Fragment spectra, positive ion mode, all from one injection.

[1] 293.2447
peaks = {160.134: (1000, "C8H18NO2+"), 293.241: (230, "precursor"), 227.177: (160, "C12H23N2O2+"), 291.215: 160, 173.882: 156, 152.079: 145, 280.105: 145, 177.033: 138, 214.120: 138, 235.077: 138, 160.097: (135, "C7H14NO3+"), 291.126: 135, 114.095: 128, 253.178: 121, 275.170: 121, 219.206: 35}
-> [M+H]+ of C14H32N2O4; best candidate, uncertain: Edetol, CC(O)CN(CCN(CC(C)O)CC(C)O)CC(C)O. RT 337 s.
Possible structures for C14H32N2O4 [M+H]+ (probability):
- Edetol, CC(O)CN(CCN(CC(C)O)CC(C)O)CC(C)O, p=0.54
- OCCCN(CCCO)CCN(CCCO)CCCO, p=0.19
- something else, p=0.27

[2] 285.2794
peaks = {257.246: (1000, "C16H33O2+"), 258.250: 428, 285.281: (258, "precursor"), 143.999: 128, 256.983: 126, 150.134: 107, 265.167: 90, 129.987: 88, 187.173: 86, 123.114: 82, 125.134: (82, "C9H17+"), 275.267: 80, 103.073: 78, 257.292: 78, 134.999: 76, 237.227: 76, 111.081: (69, "C7H11O+"), 163.151: 46, 259.901: 29, 117.086: 21}
-> [M+H]+ of C18H36O2; a weak lead is ethyl hexadecanoate, CCCCCCCCCCCCCCCC(=O)OCC or something close to it. Likely class: Fatty Acyls. RT 546 s.
Possible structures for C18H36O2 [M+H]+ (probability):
- stearic acid, CCCCCCCCCCCCCCCCCC(=O)O, p=0.30
- ethyl hexadecanoate, CCCCCCCCCCCCCCCC(=O)OCC, p=0.13
- something else, p=0.57

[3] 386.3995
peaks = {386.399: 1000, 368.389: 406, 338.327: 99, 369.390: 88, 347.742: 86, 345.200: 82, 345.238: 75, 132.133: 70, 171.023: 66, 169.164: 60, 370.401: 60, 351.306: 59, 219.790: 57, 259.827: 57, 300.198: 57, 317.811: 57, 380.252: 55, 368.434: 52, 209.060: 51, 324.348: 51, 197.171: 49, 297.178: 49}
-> Best ion formula, uncertain: C24H52NO2+. RT 446 s.

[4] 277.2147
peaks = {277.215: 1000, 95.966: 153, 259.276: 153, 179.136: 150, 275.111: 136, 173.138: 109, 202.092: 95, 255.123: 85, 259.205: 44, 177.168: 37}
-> Best ion formula, uncertain: C16H30NaO2+. Another ion of the same compound would help confirm this. RT 440 s.

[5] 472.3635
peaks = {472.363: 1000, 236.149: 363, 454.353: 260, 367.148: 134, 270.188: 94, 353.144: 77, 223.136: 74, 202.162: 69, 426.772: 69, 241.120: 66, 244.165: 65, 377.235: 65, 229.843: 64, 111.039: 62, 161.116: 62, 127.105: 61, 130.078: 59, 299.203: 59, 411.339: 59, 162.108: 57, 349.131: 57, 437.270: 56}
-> Best ion formula, uncertain: C26H50NO6+. RT 352 s.

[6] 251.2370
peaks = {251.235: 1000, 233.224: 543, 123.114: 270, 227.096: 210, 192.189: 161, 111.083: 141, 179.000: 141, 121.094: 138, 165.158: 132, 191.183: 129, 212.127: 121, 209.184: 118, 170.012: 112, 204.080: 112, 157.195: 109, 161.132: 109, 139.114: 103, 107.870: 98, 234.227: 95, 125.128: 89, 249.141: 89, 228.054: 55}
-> The ion is C17H31O+. This scan alone may not settle the call. RT 461 s.

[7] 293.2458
peaks = {160.132: (1000, "C8H18NO2+ (*CCN(CC(C)O)CC(C)O)"), 293.242: (683, "precursor"), 274.233: 195, 158.966: 172, 273.222: 172, 159.119: 164, 138.935: 160, 112.111: (141, "C7H14N+"), 120.013: 134, 279.053: 134, 187.034: 99, 164.203: 88}
-> [M+H]+ of C14H32N2O4, probably Edetol, CC(O)CN(CCN(CC(C)O)CC(C)O)CC(C)O. Likely class: Organonitrogen compounds. This scan alone may not settle the call. RT 576 s.
Possible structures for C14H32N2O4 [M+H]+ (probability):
- Edetol, CC(O)CN(CCN(CC(C)O)CC(C)O)CC(C)O, p=0.77
- something else, p=0.23

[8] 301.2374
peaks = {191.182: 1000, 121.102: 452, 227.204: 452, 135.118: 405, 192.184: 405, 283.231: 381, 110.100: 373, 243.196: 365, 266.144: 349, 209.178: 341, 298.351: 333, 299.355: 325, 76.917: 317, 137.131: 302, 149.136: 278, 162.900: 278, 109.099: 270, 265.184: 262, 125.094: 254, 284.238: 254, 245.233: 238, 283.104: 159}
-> Best ion formula, uncertain: C17H33O4+. This scan alone may not settle the call. Much of the strong signal is not assigned to this ion. RT 369 s.

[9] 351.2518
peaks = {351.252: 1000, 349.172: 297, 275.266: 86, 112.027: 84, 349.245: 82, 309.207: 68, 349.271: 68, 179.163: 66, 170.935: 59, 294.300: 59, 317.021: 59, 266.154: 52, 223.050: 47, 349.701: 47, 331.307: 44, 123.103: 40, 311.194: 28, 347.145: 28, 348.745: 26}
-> Best ion formula, uncertain: C19H36NaO4+. Another ion of the same compound would help confirm this. RT 412 s.

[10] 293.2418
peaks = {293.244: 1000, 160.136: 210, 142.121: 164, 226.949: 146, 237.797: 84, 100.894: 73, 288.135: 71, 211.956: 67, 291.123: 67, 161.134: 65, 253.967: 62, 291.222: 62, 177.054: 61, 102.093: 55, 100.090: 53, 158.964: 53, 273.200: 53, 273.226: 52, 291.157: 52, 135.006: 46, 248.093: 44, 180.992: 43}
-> Best ion formula, uncertain: C14H33N2O4+. RT 553 s.

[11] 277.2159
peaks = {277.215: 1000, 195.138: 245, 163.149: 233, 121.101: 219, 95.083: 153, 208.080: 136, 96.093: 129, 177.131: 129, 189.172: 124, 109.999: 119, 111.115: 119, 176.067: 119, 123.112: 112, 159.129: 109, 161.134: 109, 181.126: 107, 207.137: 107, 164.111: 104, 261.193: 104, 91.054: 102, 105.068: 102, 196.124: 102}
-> Best ion formula, uncertain: C18H29O2+. RT 361 s.

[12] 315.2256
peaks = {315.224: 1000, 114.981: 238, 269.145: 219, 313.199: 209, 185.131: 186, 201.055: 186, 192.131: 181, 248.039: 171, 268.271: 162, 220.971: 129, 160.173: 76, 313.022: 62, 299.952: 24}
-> Best ion formula, uncertain: C14H32N2NaO4+. Another ion of the same compound would help confirm this. RT 546 s.

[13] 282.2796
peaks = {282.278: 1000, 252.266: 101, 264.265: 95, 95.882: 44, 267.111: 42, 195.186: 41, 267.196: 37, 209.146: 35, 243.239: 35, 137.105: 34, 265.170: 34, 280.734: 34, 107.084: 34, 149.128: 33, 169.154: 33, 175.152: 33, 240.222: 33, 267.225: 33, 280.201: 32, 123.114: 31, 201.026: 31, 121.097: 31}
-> Best ion formula, uncertain: C18H36NO+. Another ion of the same compound would help confirm this. RT 333 s.

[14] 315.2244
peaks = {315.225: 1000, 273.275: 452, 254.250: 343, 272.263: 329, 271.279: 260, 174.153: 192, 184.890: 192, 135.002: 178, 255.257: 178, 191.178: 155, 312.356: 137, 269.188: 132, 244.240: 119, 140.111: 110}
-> Best ion formula, uncertain: C14H32N2NaO4+. Another ion of the same compound would help confirm this. Much of the strong signal is not assigned to this ion. RT 486 s.

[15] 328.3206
peaks = {310.310: (1000, "C20H40NO+"), 120.066: 295, 311.315: 195, 292.303: 148, 326.201: 119, 310.205: 114, 109.097: 108, 201.812: 108, 312.322: 108, 237.117: 96, 311.149: 91, 144.159: 87, 169.100: 87, 271.236: 85, 313.322: 85, 104.062: 83, 280.303: 83, 285.292: 83, 217.151: 79, 269.214: 79, 271.869: 79, 269.247: (73, "C17H33O2+")}
-> Best ion formula, uncertain: C20H42NO2+. RT 370 s.
Possible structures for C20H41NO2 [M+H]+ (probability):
- N,N-Dimethylsphingosine, CCCCCCCCCCCCCC=CC(O)C(CO)N(C)C, p=0.13
- 2-(methylamino)nonadec-4-ene-1,3-diol, CCCCCCCCCCCCCCC=CC(O)C(CO)NC, p=0.04
- something else, p=0.83

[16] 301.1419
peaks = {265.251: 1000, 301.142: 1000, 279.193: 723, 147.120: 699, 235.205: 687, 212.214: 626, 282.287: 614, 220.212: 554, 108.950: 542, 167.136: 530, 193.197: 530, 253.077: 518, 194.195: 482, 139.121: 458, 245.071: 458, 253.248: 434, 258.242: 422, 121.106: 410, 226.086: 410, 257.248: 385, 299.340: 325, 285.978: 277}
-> The ion is C16H22NaO4+. Another ion of the same compound would help confirm this. Much of the strong signal is not assigned to this ion. RT 390 s.

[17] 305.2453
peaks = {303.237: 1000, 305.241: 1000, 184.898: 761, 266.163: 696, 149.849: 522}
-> Best ion formula, uncertain: C18H34NaO2+. Another ion of the same compound would help confirm this. RT 479 s.

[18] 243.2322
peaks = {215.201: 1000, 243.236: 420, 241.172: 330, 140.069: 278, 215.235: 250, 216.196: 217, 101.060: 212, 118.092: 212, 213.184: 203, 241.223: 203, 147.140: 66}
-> Best ion formula, uncertain: C15H31O2+. RT 486 s.

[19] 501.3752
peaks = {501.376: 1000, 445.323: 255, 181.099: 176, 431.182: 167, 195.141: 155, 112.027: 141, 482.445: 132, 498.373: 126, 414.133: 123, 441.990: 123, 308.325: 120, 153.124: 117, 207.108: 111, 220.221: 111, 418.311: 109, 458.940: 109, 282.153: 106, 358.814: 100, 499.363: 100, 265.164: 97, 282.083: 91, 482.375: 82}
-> Best ion formula, uncertain: C26H54NaO7+. Another ion of the same compound would help confirm this. RT 446 s.

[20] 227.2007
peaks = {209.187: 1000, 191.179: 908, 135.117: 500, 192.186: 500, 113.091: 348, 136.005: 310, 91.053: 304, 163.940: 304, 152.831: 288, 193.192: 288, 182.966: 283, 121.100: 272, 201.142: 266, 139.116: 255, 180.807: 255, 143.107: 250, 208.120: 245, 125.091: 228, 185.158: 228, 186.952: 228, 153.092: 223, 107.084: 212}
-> The ion is C14H27O2+. Much of the strong signal is not assigned to this ion. RT 399 s.

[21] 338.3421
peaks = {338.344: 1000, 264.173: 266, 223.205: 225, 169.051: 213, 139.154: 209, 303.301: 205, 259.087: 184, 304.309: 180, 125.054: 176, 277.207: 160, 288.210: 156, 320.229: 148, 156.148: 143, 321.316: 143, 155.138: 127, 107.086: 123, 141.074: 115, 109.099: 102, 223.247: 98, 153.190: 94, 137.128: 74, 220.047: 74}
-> Best ion formula, uncertain: C22H44NO+. This scan alone may not settle the call. RT 438 s.

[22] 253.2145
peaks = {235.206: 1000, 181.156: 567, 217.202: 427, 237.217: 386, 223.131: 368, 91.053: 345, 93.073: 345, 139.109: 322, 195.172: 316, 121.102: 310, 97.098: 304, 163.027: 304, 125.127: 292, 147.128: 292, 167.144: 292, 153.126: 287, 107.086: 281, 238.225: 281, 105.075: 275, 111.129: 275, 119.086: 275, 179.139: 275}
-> Best ion formula, uncertain: C16H29O2+. Much of the strong signal is not assigned to this ion. RT 355 s.

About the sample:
Sample origin: Homo sapiens
Instrument: maXis
Method: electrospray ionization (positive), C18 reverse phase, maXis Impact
Clinical group: healthy
Extract: ethanol-water (1:1)
Material: skin swab
Study: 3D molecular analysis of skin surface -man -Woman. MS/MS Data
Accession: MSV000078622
